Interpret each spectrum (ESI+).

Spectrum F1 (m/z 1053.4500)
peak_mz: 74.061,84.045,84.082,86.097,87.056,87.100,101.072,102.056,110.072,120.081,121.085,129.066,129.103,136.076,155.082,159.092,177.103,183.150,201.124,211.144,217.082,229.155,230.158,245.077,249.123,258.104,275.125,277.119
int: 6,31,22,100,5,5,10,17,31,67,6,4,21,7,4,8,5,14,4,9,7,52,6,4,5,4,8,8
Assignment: Fragments with one fitting formula: 159.092 C10H11N2+, 136.076 C8H10NO+, 110.072 C5H8N3+, 102.056 C4H8NO2+, 101.072 C4H9N2O+, 87.056 C3H7N2O+, 86.097 C5H12N+, 84.082 C5H10N+, 84.045 C4H6NO+, 74.061 C3H8NO+. Observed at 541 s.

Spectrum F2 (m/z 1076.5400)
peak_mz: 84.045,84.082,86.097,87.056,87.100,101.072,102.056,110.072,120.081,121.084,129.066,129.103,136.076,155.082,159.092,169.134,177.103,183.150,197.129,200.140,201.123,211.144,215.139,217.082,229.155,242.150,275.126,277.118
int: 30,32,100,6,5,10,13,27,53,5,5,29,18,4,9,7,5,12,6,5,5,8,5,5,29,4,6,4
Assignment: Fragments with one fitting formula: 169.134 C9H17N2O+, 159.092 C10H11N2+, 102.056 C4H8NO2+, 101.072 C4H9N2O+, 87.056 C3H7N2O+, 86.097 C5H12N+, 84.082 C5H10N+, 84.045 C4H6NO+. Observed at 542 s.

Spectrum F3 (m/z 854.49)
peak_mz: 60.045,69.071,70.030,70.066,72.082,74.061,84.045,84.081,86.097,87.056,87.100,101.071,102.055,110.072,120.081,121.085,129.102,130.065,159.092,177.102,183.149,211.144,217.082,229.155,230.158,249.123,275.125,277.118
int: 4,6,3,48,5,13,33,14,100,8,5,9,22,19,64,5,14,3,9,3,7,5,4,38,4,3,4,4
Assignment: Fragments with one fitting formula: 159.092 C10H11N2+, 110.072 C5H8N3+, 102.055 C4H8NO2+, 101.071 C4H9N2O+, 87.056 C3H7N2O+, 86.097 C5H12N+, 84.081 C5H10N+, 84.045 C4H6NO+, 74.061 C3H8NO+, 70.066 C4H8N+, 69.071 C5H9+. Observed at 543 s.

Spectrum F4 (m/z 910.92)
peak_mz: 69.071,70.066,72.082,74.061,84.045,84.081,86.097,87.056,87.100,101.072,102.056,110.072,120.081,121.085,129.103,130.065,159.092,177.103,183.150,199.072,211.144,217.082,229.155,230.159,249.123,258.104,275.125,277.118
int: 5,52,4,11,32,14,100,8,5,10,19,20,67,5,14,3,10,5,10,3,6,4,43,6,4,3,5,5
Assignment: Fragments with one fitting formula: 159.092 C10H11N2+, 102.056 C4H8NO2+, 101.072 C4H9N2O+, 87.056 C3H7N2O+, 86.097 C5H12N+, 84.081 C5H10N+, 84.045 C4H6NO+, 74.061 C3H8NO+, 70.066 C4H8N+, 69.071 C5H9+. Observed at 543 s.

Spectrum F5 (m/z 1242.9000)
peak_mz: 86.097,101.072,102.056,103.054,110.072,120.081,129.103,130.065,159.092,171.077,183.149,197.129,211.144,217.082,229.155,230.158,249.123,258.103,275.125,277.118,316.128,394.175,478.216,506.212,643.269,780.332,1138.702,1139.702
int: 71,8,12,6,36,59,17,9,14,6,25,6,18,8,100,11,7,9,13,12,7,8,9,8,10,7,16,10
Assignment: Fragments with one fitting formula: 171.077 C7H11N2O3+, 159.092 C10H11N2+, 130.065 C9H8N+, 103.054 C8H7+, 102.056 C4H8NO2+, 101.072 C4H9N2O+, 86.097 C5H12N+. Observed at 546 s.

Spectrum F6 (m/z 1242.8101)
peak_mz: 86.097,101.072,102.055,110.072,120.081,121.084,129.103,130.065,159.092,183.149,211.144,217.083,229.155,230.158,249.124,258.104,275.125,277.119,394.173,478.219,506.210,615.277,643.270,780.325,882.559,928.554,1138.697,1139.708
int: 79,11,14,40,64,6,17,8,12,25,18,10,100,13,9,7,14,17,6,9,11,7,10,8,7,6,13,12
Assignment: Fragments with one fitting formula: 159.092 C10H11N2+, 130.065 C9H8N+, 102.055 C4H8NO2+, 101.072 C4H9N2O+, 86.097 C5H12N+. Observed at 546 s.

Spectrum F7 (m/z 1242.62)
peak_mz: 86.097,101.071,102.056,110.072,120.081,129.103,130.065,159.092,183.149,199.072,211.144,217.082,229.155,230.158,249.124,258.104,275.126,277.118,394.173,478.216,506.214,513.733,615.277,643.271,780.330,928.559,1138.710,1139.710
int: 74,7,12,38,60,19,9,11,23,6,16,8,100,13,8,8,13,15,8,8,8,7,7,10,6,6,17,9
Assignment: Fragments with one fitting formula: 159.092 C10H11N2+, 130.065 C9H8N+, 102.056 C4H8NO2+, 101.071 C4H9N2O+, 86.097 C5H12N+. Observed at 546 s.

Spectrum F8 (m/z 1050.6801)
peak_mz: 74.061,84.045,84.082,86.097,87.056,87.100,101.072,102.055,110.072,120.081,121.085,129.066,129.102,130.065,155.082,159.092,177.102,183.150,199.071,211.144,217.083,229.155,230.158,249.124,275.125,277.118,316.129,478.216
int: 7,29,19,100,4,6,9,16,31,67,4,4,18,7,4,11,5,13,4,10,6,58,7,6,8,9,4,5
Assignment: Fragments with one fitting formula: 159.092 C10H11N2+, 130.065 C9H8N+, 102.055 C4H8NO2+, 101.072 C4H9N2O+, 86.097 C5H12N+, 84.082 C5H10N+, 84.045 C4H6NO+, 74.061 C3H8NO+. Observed at 546 s.

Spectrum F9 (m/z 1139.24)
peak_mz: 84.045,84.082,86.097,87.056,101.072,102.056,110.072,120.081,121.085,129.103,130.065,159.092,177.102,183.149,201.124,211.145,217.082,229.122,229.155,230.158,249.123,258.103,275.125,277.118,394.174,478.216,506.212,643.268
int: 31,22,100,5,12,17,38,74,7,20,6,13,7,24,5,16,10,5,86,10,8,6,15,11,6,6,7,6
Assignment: Fragments with one fitting formula: 159.092 C10H11N2+, 130.065 C9H8N+, 102.056 C4H8NO2+, 101.072 C4H9N2O+, 87.056 C3H7N2O+, 86.097 C5H12N+, 84.082 C5H10N+, 84.045 C4H6NO+. Observed at 547 s.

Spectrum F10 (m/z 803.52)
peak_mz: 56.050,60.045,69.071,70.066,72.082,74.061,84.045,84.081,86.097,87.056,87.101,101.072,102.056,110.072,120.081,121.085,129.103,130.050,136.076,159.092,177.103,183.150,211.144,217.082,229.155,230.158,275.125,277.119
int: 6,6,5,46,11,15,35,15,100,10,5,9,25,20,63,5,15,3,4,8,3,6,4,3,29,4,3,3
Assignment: Fragments with one fitting formula: 159.092 C10H11N2+, 102.056 C4H8NO2+, 101.072 C4H9N2O+, 87.056 C3H7N2O+, 86.097 C5H12N+, 84.081 C5H10N+, 84.045 C4H6NO+, 74.061 C3H8NO+, 72.082 C4H10N+, 70.066 C4H8N+, 60.045 C2H6NO+. Observed at 547 s.

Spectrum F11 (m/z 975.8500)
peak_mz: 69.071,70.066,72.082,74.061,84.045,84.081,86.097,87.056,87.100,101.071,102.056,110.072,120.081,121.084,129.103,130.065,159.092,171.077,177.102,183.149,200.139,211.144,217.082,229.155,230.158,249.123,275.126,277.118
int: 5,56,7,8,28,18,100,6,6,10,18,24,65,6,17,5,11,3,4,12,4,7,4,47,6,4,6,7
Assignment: Fragments with one fitting formula: 159.092 C10H11N2+, 102.056 C4H8NO2+, 101.071 C4H9N2O+, 87.056 C3H7N2O+, 86.097 C5H12N+, 84.081 C5H10N+, 84.045 C4H6NO+, 74.061 C3H8NO+, 72.082 C4H10N+, 70.066 C4H8N+, 69.071 C5H9+. Observed at 547 s.

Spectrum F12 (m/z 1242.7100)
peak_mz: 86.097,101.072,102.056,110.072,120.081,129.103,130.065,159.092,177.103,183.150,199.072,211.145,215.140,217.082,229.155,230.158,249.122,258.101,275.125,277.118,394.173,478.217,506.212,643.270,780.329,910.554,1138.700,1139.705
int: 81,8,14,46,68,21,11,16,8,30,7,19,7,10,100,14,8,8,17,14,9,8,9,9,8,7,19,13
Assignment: Fragments with one fitting formula: 159.092 C10H11N2+, 130.065 C9H8N+, 102.056 C4H8NO2+, 101.072 C4H9N2O+, 86.097 C5H12N+. Observed at 548 s.

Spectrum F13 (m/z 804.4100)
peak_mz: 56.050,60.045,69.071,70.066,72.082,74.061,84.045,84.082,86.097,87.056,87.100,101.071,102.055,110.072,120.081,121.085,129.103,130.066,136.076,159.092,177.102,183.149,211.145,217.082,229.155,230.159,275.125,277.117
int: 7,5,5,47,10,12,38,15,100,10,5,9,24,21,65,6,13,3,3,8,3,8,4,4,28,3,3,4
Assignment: Fragments with one fitting formula: 159.092 C10H11N2+, 102.055 C4H8NO2+, 101.071 C4H9N2O+, 87.056 C3H7N2O+, 86.097 C5H12N+, 84.082 C5H10N+, 84.045 C4H6NO+, 74.061 C3H8NO+, 72.082 C4H10N+, 70.066 C4H8N+, 69.071 C5H9+, 56.050 C3H6N+. Observed at 548 s.

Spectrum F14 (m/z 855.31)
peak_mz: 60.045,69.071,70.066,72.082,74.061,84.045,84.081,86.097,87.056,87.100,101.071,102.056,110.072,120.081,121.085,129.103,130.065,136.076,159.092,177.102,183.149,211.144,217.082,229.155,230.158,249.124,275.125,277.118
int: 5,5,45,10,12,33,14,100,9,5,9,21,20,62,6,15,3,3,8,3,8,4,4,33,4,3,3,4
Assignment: Fragments with one fitting formula: 159.092 C10H11N2+, 102.056 C4H8NO2+, 101.071 C4H9N2O+, 87.056 C3H7N2O+, 86.097 C5H12N+, 84.081 C5H10N+, 84.045 C4H6NO+, 74.061 C3H8NO+, 72.082 C4H10N+, 70.066 C4H8N+, 69.071 C5H9+. Observed at 549 s.

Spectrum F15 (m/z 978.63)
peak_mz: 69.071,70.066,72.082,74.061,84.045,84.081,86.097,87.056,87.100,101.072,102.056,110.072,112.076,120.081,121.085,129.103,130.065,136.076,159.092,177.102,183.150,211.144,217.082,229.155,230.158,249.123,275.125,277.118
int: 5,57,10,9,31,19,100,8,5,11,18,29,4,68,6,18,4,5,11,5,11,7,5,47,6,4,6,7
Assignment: Fragments with one fitting formula: 159.092 C10H11N2+, 136.076 C8H10NO+, 110.072 C5H8N3+, 102.056 C4H8NO2+, 101.072 C4H9N2O+, 87.056 C3H7N2O+, 86.097 C5H12N+, 84.081 C5H10N+, 84.045 C4H6NO+, 74.061 C3H8NO+, 72.082 C4H10N+, 70.066 C4H8N+, 69.071 C5H9+. Observed at 549 s.

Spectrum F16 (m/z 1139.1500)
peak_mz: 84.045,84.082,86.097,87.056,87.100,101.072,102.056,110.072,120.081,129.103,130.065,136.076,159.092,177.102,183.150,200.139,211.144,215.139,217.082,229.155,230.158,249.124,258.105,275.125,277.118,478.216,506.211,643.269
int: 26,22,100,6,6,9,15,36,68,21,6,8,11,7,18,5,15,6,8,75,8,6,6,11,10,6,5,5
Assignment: Fragments with one fitting formula: 159.092 C10H11N2+, 136.076 C8H10NO+, 130.065 C9H8N+, 102.056 C4H8NO2+, 101.072 C4H9N2O+, 87.056 C3H7N2O+, 86.097 C5H12N+, 84.082 C5H10N+, 84.045 C4H6NO+. Observed at 549 s.

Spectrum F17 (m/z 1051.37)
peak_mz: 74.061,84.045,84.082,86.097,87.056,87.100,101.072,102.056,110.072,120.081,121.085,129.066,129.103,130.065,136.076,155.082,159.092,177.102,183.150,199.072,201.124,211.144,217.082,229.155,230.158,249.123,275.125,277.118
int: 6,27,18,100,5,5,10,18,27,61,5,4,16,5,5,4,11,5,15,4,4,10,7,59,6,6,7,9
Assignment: Fragments with one fitting formula: 159.092 C10H11N2+, 130.065 C9H8N+, 102.056 C4H8NO2+, 101.072 C4H9N2O+, 87.056 C3H7N2O+, 86.097 C5H12N+, 84.082 C5H10N+, 84.045 C4H6NO+, 74.061 C3H8NO+. Observed at 550 s.

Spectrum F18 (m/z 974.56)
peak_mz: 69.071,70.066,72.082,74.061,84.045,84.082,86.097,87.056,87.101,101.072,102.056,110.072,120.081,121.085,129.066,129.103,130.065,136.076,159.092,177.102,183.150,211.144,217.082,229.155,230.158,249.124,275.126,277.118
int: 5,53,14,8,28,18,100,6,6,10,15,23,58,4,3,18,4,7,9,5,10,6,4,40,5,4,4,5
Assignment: Fragments with one fitting formula: 159.092 C10H11N2+, 136.076 C8H10NO+, 102.056 C4H8NO2+, 101.072 C4H9N2O+, 87.056 C3H7N2O+, 86.097 C5H12N+, 84.082 C5H10N+, 84.045 C4H6NO+, 74.061 C3H8NO+, 72.082 C4H10N+, 70.066 C4H8N+. Observed at 551 s.

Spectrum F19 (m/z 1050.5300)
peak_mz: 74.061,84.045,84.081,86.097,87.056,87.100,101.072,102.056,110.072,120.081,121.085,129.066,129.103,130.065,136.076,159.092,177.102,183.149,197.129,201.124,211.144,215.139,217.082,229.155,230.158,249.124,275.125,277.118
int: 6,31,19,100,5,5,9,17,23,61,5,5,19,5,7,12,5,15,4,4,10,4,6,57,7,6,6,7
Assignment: Fragments with one fitting formula: 159.092 C10H11N2+, 136.076 C8H10NO+, 102.056 C4H8NO2+, 101.072 C4H9N2O+, 87.056 C3H7N2O+, 86.097 C5H12N+, 84.081 C5H10N+, 84.045 C4H6NO+, 74.061 C3H8NO+. Observed at 552 s.

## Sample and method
Sample origin: Nostoc punctiforme
Mass spectrometer: Q Exactive
Preparation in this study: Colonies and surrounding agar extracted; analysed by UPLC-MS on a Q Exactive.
Genotype: pks2 knockout
Strain: ATCC 29133 (PCC 73102)
Title: Nostoc punctiforme ATCC 29133
Accession: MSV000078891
